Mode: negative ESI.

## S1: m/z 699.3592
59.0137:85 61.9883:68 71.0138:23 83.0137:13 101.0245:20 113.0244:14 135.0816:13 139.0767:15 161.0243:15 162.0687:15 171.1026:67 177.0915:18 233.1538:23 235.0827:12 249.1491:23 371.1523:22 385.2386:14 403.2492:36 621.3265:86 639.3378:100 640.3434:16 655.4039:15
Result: Losses from the precursor: C2H4O2 to 639.3378. By mass alone: 135.0816 C9H11O-, 113.0244 C5H5O3-, 101.0245 C4H5O3-, 83.0137 C4H3O2-, 71.0138 C3H3O2-, 59.0137 C2H3O2-. Energy setting: 27.5.

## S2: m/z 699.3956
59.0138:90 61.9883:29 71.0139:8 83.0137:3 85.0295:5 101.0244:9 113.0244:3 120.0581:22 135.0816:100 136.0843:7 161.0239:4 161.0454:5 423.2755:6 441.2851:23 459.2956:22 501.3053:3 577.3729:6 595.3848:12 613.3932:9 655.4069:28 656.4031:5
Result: Losses from the precursor: CO2 to 655.4069. By mass alone: 135.0816 C9H11O-, 101.0244 C4H5O3-, 85.0295 C4H5O2-, 71.0139 C3H3O2-, 59.0138 C2H3O2-. Energy setting: 27.5.

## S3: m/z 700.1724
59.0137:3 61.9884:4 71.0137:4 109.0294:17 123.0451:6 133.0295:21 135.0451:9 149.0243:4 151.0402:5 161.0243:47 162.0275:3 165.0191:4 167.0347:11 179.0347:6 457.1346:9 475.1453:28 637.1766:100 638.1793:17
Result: By mass alone: 123.0451 C7H7O2-, 109.0294 C6H5O2-. Energy setting: 27.5.

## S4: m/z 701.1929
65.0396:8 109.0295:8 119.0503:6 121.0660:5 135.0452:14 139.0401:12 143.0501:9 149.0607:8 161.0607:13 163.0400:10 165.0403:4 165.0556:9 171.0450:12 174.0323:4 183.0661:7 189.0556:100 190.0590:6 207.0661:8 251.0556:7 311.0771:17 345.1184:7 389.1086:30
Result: Best ion formula, uncertain: C30H37O19-. Energy setting: 27.5.
Annotated peaks: m/z 65.0396 C5H5-; m/z 109.0295 C6H5O2-; m/z 119.0503 C8H7O-; m/z 121.0660 C8H9O-; m/z 135.0452 C8H7O2-; m/z 139.0401 C7H7O3-; m/z 143.0501 C10H7O-; m/z 149.0607 C9H9O2-; m/z 161.0607 C10H9O2-; m/z 163.0400 C9H7O3-; m/z 165.0403 C5H9O6-; m/z 165.0556 C9H9O3-; m/z 171.0450 C11H7O2-; m/z 183.0661 C9H11O4-; m/z 189.0556 C11H9O3-; m/z 207.0661 C11H11O4-; m/z 311.0771 C14H15O8-; m/z 389.1086 C16H21O11-

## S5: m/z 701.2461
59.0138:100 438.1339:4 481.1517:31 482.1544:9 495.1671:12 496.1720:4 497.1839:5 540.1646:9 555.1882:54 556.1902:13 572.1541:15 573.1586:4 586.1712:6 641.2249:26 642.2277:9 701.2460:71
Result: Losses from the precursor: C2H4O2 to 641.2249, C6H10O4 to 555.1882. Candidate ion formulas, none certain: C35H40F2N2O9P- (100% of fragment height). If right, neutral C35H41F2N2O9P, [M-H]-. If C35H40F2N2O9P-: assigned ions: 641.2249 C33H36F2N2O7P-, 540.1646 C32H24F2NO5-, 59.0138 C2H3O2-. Energy setting: 27.5.

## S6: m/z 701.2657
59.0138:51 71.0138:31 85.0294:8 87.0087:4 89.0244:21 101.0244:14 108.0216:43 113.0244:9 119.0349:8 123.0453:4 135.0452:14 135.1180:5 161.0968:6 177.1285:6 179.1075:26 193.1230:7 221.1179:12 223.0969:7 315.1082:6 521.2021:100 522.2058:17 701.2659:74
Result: Best ion formula, uncertain: C32H45O17-. Energy setting: 27.5.
Annotated peaks: m/z 59.0138 C2H3O2-; m/z 71.0138 C3H3O2-; m/z 85.0294 C4H5O2-; m/z 87.0087 C3H3O3-; m/z 89.0244 C3H5O3-; m/z 101.0244 C4H5O3-; m/z 108.0216 C6H4O2-•; m/z 113.0244 C5H5O3-; m/z 119.0349 C4H7O4-; m/z 135.0452 C8H7O2-; m/z 135.1180 C10H15-; m/z 161.0968 C11H13O-; m/z 177.1285 C12H17O-; m/z 179.1075 C11H15O2-; m/z 193.1230 C12H17O2-; m/z 221.1179 C13H17O3-; m/z 701.2659 C32H45O17- (precursor)

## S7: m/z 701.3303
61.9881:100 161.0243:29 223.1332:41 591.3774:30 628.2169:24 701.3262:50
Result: No confident match or formula. Energy setting: 27.5.

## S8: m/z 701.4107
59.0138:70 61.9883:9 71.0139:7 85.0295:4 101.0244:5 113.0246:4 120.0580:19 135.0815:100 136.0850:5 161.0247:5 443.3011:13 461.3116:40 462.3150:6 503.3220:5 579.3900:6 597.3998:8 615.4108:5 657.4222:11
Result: Losses from the precursor: CO2 to 657.4222. By mass alone: 135.0815 C9H11O-, 71.0139 C3H3O2-, 59.0138 C2H3O2-. Energy setting: 27.5.

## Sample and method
Study organism: Forsythia viridissima
Mass spectrometer: Q Exactive
Dataset: Reference metabolome of Forsythia viridissima, several tissues, redundant spectra removed
